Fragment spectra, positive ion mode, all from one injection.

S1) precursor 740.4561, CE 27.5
Major (>30%)	543.366 [C33H51O6+] / 335.257 [C21H35O3+] / 283.153 [C15H23O5+] / 227.127 [C12H19O4+] / 163.111 [C11H15O+] / 145.101 [C11H13+] / 135.116 [C10H15+] / 107.086 [C8H11+] / 95.086 [C7H11+] / 93.070 [C7H9+] / 91.054 [C7H7+] / 81.070 [C6H9+] / 79.055 [C6H7+] / 67.055 [C5H7+]
Moderate (5-30%)	121.101 [C9H13+] / 119.086 [C9H11+] / 109.101 [C8H13+] / 105.070 [C8H9+] / 83.086 [C6H11+] / 69.071 [C5H9+] / 57.034 [C3H5O+] / 55.055 [C4H7+]
Result: Tentative composition C39H66NO12+. (p = 0.64).

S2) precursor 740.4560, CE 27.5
Major (>30%)	543.366 [C33H51O6+] / 335.256 / 283.153 [C15H23O5+] / 163.111 [C11H15O+] / 145.101 [C11H13+] / 121.101 [C9H13+] / 119.086 [C9H11+] / 107.086 [C8H11+] / 105.070 [C8H9+] / 95.086 [C7H11+] / 93.070 [C7H9+] / 91.054 [C7H7+] / 81.070 [C6H9+] / 79.055 [C6H7+] / 67.055 [C5H7+] / 57.034 [C3H5O+] / 55.055 [C4H7+]
Moderate (5-30%)	135.117 [C10H15+] / 131.085 [C10H11+] / 83.086 [C6H11+] / 81.034 [C5H5O+] / 69.071 [C5H9+]
Result: Tentative composition C39H66NO12+. (p = 0.64).

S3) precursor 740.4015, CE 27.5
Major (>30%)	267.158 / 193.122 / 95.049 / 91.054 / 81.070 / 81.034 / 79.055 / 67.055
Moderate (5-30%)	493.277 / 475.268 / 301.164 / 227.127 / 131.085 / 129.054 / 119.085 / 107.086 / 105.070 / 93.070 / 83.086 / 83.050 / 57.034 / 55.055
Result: By mass alone: 131.085 C10H11+, 129.054 C6H9O3+, 119.085 C9H11+, 107.086 C8H11+, 105.070 C8H9+, 95.049 C6H7O+, 93.070 C7H9+, 91.054 C7H7+, 83.086 C6H11+, 83.050 C5H7O+, 81.070 C6H9+, 81.034 C5H5O+, 79.055 C6H7+. Commonly read as 91.054 (benzyl or tropylium), though other structures fit. No confident formula. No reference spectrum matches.

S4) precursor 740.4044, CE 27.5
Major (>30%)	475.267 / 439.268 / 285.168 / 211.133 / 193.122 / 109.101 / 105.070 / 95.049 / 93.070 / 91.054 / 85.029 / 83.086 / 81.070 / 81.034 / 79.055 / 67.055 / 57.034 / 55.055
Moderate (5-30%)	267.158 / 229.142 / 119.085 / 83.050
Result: By mass alone: 119.085 C9H11+, 109.101 C8H13+, 105.070 C8H9+, 95.049 C6H7O+, 93.070 C7H9+, 91.054 C7H7+, 85.029 C4H5O2+, 83.086 C6H11+, 83.050 C5H7O+, 81.070 C6H9+, 81.034 C5H5O+, 79.055 C6H7+. Commonly read as 91.054 (benzyl or tropylium), though other structures fit. No confident formula. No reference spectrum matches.

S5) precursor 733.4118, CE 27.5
Major (>30%)	733.411 [precursor]
Moderate (5-30%)	535.287 [C27H44NaO9+] / 439.191 / 135.117 [C10H15+] / 93.070 [C7H9+] / 91.054 [C7H7+] / 81.070 [C6H9+] / 81.034 [C5H5O+] / 79.055 [C6H7+] / 67.055 [C5H7+]
Minor (<5%)	119.086 [C9H11+] / 107.086 [C8H11+] / 105.070 [C8H9+] / 97.028 [C5H5O2+] / 95.086 [C7H11+] / 91.039 [C3H7O3+] / 85.029 [C4H5O2+] / 73.029 [C3H5O2+] / 69.034 [C4H5O+] / 61.029 [C2H5O2+] / 57.034 [C3H5O+] / 55.055 [C4H7+]
Result: C38H62NaO12+; most likely C38H62O12 as [M+Na]+. No structure assigned. (p = 0.84).

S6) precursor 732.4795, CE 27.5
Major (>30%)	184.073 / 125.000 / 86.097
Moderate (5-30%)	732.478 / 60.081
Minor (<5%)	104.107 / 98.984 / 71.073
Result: Formula candidates: C38H71NO10P+, score 0.77. The first would be C38H70NO10P as [M+H]+. If C38H71NO10P+: fragments: 184.073 C5H15NO4P+, 125.000 C2H6O4P+, 98.984 H4O4P+, 86.097 C5H12N+, 60.081 C3H10N+. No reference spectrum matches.

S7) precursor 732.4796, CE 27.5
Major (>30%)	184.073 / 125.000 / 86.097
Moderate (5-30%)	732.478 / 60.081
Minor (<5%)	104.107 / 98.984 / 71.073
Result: Formula candidates: C38H71NO10P+, score 0.77. The first would be C38H70NO10P as [M+H]+. If C38H71NO10P+: fragment formulas: 184.073 C5H15NO4P+, 125.000 C2H6O4P+, 86.097 C5H12N+, 60.081 C3H10N+. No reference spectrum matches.

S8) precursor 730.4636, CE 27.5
Major (>30%)	184.073 [C5H15NO4P+] / 124.999 [C2H6O4P+] / 86.097 [C5H12N+]
Moderate (5-30%)	730.462 [precursor] / 60.081 [C3H10N+]
Minor (<5%)	104.107 / 98.984 / 71.073
Result: Probably PC 30:4;O2, C38H69NO10P, as [M]+. (p = 0.86).

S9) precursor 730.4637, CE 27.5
Major (>30%)	184.073 [C5H15NO4P+] / 125.000 [C2H6O4P+] / 86.097 [C5H12N+]
Moderate (5-30%)	730.462 [precursor] / 71.074 / 60.081 [C3H10N+]
Minor (<5%)	143.010 / 104.107 / 98.984 [H4O4P+] / 81.070 / 67.055
Result: Probably PC 30:4;O2, C38H69NO10P, as [M]+. (p = 0.86).

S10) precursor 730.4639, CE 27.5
Major (>30%)	184.073 [C5H15NO4P+] / 125.000 [C2H6O4P+] / 86.097 [C5H12N+]
Moderate (5-30%)	730.462 [precursor] / 60.081 [C3H10N+]
Minor (<5%)	104.107 / 98.984 / 71.073
Result: Probably PC 30:4;O2, C38H69NO10P, as [M]+. (p = 0.86).

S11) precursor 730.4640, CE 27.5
Major (>30%)	184.073 [C5H15NO4P+] / 125.000 [C2H6O4P+] / 86.097 [C5H12N+]
Moderate (5-30%)	730.463 [precursor] / 60.081 [C3H10N+]
Minor (<5%)	104.107 / 98.984 / 81.070 / 71.073 / 67.055
Result: Probably PC 30:4;O2, C38H69NO10P, as [M]+. (p = 0.86).

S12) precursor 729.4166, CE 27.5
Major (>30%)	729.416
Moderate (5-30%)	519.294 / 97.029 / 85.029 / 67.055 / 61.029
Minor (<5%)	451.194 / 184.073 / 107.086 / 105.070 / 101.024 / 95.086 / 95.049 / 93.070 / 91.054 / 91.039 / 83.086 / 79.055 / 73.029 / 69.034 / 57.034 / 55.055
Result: By mass alone: 107.086 C8H11+, 105.070 C8H9+, 101.024 C4H5O3+, 97.029 C5H5O2+, 95.086 C7H11+, 95.049 C6H7O+, 93.070 C7H9+, 91.054 C7H7+, 91.039 C3H7O3+, 85.029 C4H5O2+, 83.086 C6H11+, 79.055 C6H7+, 73.029 C3H5O2+. Commonly read as 91.054 (benzyl or tropylium), though other structures fit. No confident formula. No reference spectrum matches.

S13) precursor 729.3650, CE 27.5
Major (>30%)	729.364 [precursor]
Moderate (5-30%)	501.228 [C22H38NaO11+] / 469.202 [C21H34NaO10+] / 283.150 / 85.029 [C4H5O2+] / 61.029 [C2H5O2+]
Minor (<5%)	193.122 [C12H17O2+] / 149.096 [C10H13O+] / 147.116 [C11H15+] / 131.085 [C10H11+] / 121.101 [C9H13+] / 119.085 [C9H11+] / 105.070 [C8H9+] / 97.029 [C5H5O2+] / 95.049 [C6H7O+] / 93.070 [C7H9+] / 91.054 [C7H7+] / 91.039 [C3H7O3+] / 79.055 [C6H7+] / 73.029 [C3H5O2+] / 69.034 [C4H5O+] / 67.055 [C5H7+]
Result: Tentative composition C34H58NaO15+. (p = 0.77).

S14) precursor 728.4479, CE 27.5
Major (>30%)	184.073 [C5H15NO4P+] / 125.000 [C2H6O4P+] / 86.097 [C5H12N+]
Moderate (5-30%)	728.447 [precursor] / 60.081 [C3H10N+]
Minor (<5%)	104.107 / 98.984 / 71.073
Result: A weak lead: PS 32:4, C38H66NO10P, [M+H]+. (p = 0.67).

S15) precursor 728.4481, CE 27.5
Major (>30%)	184.073 [C5H15NO4P+] / 125.000 [C2H6O4P+] / 86.097 [C5H12N+]
Moderate (5-30%)	728.447 [precursor] / 60.081 [C3H10N+]
Minor (<5%)	104.107 / 98.984 [H4O4P+] / 71.073
Result: A weak lead: PS 32:4, C38H66NO10P, [M+H]+. (p = 0.67).

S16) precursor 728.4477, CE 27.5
Major (>30%)	184.073 [C5H15NO4P+] / 125.000 [C2H6O4P+] / 86.097 [C5H12N+]
Moderate (5-30%)	728.447 [precursor] / 60.081 [C3H10N+]
Minor (<5%)	104.107 / 98.984 / 71.073
Result: A weak lead: PS 32:4, C38H66NO10P, [M+H]+. (p = 0.67).

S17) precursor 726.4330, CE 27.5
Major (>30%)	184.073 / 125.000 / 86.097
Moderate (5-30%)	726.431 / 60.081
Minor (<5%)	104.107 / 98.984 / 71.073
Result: Formula candidates: C38H65NO10P+, score 0.63; C43H61NNaO7+, score 0.16. The first would be C38H64NO10P as [M+H]+. If C38H65NO10P+: main product ions: 184.073 C5H15NO4P+, 125.000 C2H6O4P+, 98.984 H4O4P+, 86.097 C5H12N+, 60.081 C3H10N+. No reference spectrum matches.

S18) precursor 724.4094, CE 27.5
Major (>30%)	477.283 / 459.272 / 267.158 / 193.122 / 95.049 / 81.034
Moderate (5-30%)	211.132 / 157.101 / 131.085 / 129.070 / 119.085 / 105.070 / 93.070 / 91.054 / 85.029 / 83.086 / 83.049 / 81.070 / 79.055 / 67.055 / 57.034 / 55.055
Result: By mass alone: 157.101 C12H13+, 131.085 C10H11+, 129.070 C10H9+, 119.085 C9H11+, 105.070 C8H9+, 95.049 C6H7O+, 93.070 C7H9+, 91.054 C7H7+, 85.029 C4H5O2+, 83.086 C6H11+, 83.049 C5H7O+, 81.070 C6H9+, 81.034 C5H5O+, 79.055 C6H7+. Commonly read as 91.054 (benzyl or tropylium), though other structures fit. No confident formula. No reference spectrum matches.

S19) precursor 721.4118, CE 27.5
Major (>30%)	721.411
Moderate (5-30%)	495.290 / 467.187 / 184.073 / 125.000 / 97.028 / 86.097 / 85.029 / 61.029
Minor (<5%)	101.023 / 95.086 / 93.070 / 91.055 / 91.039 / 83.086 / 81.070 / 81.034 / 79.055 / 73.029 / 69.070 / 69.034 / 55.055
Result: By mass alone: 101.023 C4H5O3+, 97.028 C5H5O2+, 95.086 C7H11+, 93.070 C7H9+, 91.055 C7H7+, 91.039 C3H7O3+, 86.097 C5H12N+, 85.029 C4H5O2+, 83.086 C6H11+, 81.070 C6H9+, 79.055 C6H7+, 69.034 C4H5O+, 61.029 C2H5O2+. No confident formula. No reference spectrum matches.

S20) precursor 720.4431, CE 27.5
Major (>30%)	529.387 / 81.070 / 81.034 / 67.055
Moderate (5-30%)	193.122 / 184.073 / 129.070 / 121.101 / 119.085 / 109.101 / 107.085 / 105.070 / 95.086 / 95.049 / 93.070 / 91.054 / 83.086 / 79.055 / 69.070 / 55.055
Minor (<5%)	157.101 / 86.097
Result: By mass alone: 129.070 C10H9+, 121.101 C9H13+, 119.085 C9H11+, 109.101 C8H13+, 107.085 C8H11+, 105.070 C8H9+, 95.086 C7H11+, 95.049 C6H7O+, 93.070 C7H9+, 91.054 C7H7+, 83.086 C6H11+, 81.070 C6H9+, 81.034 C5H5O+, 79.055 C6H7+. No confident formula. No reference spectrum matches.

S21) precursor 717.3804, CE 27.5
Major (>30%)	717.379 [precursor]
Moderate (5-30%)	519.366 / 491.260 [C25H40NaO8+] / 467.190 / 285.169 [C15H25O5+] / 105.070 [C8H9+] / 97.029 [C5H5O2+] / 95.086 [C7H11+] / 93.070 [C7H9+] / 91.054 [C7H7+] / 85.029 [C4H5O2+] / 83.086 [C6H11+] / 81.070 [C6H9+] / 81.034 [C5H5O+] / 79.055 [C6H7+] / 73.029 [C3H5O2+] / 69.034 [C4H5O+] / 67.055 [C5H7+] / 61.029 [C2H5O2+] / 57.034 [C3H5O+] / 55.055 [C4H7+]
Minor (<5%)	121.101 [C9H13+]
Result: Tentative composition C37H58NaO12+. (p = 0.58).

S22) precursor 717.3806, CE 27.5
Major (>30%)	717.379 [precursor]
Moderate (5-30%)	491.259 / 97.028 [C5H5O2+] / 95.086 [C7H11+] / 93.070 [C7H9+] / 91.054 [C7H7+] / 85.029 [C4H5O2+] / 81.070 [C6H9+] / 79.055 [C6H7+] / 73.029 [C3H5O2+] / 67.055 [C5H7+] / 61.029 [C2H5O2+]
Minor (<5%)	467.185 / 243.083 [C9H16NaO6+] / 121.101 [C9H13+] / 119.086 [C9H11+] / 107.086 [C8H11+] / 91.039 [C3H7O3+] / 81.034 [C5H5O+] / 69.034 [C4H5O+] / 57.034 [C3H5O+] / 55.055 [C4H7+]
Result: Tentative composition C37H58NaO12+. (p = 0.58).

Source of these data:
Species named by the depositors: Nerium oleander
MS platform: Q Exactive
Study: Reference metabolome of Nerium oleander, several tissues, redundant spectra removed
